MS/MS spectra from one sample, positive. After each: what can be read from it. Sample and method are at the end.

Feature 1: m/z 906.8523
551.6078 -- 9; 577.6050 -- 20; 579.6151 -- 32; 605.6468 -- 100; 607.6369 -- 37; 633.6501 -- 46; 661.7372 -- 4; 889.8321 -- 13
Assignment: The ion is C57H112NO6+. A better scan would help confirm this. Retention time: 29.1 min.

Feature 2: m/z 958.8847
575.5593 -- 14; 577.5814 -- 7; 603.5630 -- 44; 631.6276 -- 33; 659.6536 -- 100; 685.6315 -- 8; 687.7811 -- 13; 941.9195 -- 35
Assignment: Ion formula probably C61H116NO6+. Retention time: 29.1 min.

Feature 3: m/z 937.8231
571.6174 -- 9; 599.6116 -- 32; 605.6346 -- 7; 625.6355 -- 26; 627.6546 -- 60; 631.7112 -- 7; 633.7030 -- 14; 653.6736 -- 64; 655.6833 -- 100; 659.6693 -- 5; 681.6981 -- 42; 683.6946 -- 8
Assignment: The ion is C59H110NaO6+. A better scan would help confirm this. Retention time: 29.1 min.

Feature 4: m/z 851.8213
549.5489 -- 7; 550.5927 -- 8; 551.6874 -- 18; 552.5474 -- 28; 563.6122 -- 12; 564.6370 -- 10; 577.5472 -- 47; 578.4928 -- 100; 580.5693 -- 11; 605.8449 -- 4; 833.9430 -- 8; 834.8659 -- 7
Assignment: Ion formula probably C53H107N2O5+. A better scan would help confirm this. Retention time: 29.0 min.

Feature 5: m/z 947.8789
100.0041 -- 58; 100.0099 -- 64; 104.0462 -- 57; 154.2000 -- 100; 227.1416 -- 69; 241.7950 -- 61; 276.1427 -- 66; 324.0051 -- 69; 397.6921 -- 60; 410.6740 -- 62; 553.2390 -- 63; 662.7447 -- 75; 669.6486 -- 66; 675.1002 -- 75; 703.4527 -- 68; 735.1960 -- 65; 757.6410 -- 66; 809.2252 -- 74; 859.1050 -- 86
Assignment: Ion formula probably C59H115N2O6+. This ion alone may not settle the call. Retention time: 29.1 min.

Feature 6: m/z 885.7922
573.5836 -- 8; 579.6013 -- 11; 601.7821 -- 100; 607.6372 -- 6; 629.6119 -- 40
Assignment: The ion is C55H106NaO6+. A better scan would help confirm this. Retention time: 29.2 min.

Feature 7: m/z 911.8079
95.0881 -- 1; 97.1037 -- 1; 109.1040 -- 1; 123.1199 -- 1; 239.2387 -- 1 = C16H31O+; 265.2543 -- 1 = C18H33O+; 267.2698 -- 1 = C18H35O+; 577.5219 -- 3 = C37H69O4+; 579.5380 -- 2 = C37H71O4+; 599.5042 -- 3 = C37H68NaO4+; 601.5209 -- 2; 605.5540 -- 12 = C39H73O4+; 606.5569 -- 1; 607.5695 -- 6 = C39H75O4+; 608.5728 -- 1; 627.5359 -- 13 = C39H72NaO4+; 628.5400 -- 2; 629.5512 -- 5; 630.5540 -- 1; 633.5851 -- 5 = C41H77O4+; 634.5882 -- 1; 655.5672 -- 4 = C41H76NaO4+; 911.8091 -- 100 = C57H108NaO6+ (precursor)
Assignment: Ion C57H108NaO6+, likely [M+Na]+ of C57H108O6; structure open. Estimated probability 0.87. Retention time: 29.1 min.

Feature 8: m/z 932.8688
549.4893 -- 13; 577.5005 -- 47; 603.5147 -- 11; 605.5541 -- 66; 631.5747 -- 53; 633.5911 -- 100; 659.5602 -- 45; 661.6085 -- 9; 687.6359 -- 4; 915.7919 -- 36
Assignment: The ion is C59H114NO6+. Retention time: 29.1 min.

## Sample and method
Sample origin: Homo sapiens
Instrument: LTQ Orbitrap Velos
Time: 48 h
Material: cells
Strain: HEK293T
Treatment: viral protein M plasmid
Dataset: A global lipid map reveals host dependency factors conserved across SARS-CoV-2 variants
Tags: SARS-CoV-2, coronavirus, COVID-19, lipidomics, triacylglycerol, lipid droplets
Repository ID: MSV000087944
